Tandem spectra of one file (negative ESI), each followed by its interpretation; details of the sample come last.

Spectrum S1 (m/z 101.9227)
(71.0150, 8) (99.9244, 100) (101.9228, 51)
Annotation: Likely inorganic or metal-containing ion. A better scan would help confirm this. The spectrum may be mixed. It comes off at 8.3 min. Energy setting: 21.5.

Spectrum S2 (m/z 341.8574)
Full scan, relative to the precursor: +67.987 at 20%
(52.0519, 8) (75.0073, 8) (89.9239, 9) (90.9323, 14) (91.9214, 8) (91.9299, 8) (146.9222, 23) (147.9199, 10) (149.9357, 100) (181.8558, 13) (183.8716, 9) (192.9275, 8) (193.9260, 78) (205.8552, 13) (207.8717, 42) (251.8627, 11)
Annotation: Likely inorganic or metal-containing ion. It comes off at 8.3 min. Energy setting: 21.5.

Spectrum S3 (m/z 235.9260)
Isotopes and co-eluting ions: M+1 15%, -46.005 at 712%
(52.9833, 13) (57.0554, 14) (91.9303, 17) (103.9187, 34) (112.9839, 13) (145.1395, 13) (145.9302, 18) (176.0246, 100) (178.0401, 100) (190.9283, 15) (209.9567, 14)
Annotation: Likely inorganic or metal-containing ion. A better scan would help confirm this. It comes off at 8.3 min. Energy setting: 21.5.

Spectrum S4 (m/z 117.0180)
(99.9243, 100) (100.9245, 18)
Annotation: Likely inorganic or metal-containing ion. A better scan would help confirm this. The spectrum may be mixed. It comes off at 8.3 min. Energy setting: 21.5.

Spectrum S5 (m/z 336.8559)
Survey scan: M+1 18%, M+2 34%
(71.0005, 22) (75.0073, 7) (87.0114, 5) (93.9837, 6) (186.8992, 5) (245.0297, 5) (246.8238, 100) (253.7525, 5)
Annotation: Likely inorganic or metal-containing ion. A better scan would help confirm this. It comes off at 8.3 min. Energy setting: 21.5.

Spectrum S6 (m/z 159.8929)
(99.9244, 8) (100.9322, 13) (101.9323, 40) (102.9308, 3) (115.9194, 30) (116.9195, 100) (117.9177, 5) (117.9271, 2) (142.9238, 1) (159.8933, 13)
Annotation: Likely inorganic or metal-containing ion. The spectrum may be mixed. It comes off at 8.3 min. Energy setting: 21.5.

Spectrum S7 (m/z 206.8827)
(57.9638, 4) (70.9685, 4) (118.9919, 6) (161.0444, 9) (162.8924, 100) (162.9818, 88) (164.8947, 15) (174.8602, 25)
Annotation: Likely inorganic or metal-containing ion. The spectrum may be mixed. It comes off at 8.3 min. Energy setting: 21.5.

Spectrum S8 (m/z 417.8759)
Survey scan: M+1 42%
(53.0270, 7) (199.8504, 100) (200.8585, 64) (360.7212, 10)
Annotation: Likely inorganic or metal-containing ion. It comes off at 8.3 min. Energy setting: 21.5.

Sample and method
Species: Solanum lycopersicum
Instrument: Thermo Q Exactive Plus Orbitrap
Sample: material: roots; method: C30 reversed phase, negative mode; strain: Moneymaker; extract: isopropanol/chloroform/methanol lipid extraction; treatment: control (no waterlogging); chromatography: Reversed phase; Thermo Accucore C30 (150 x 2.1mm,2.6um)
Project: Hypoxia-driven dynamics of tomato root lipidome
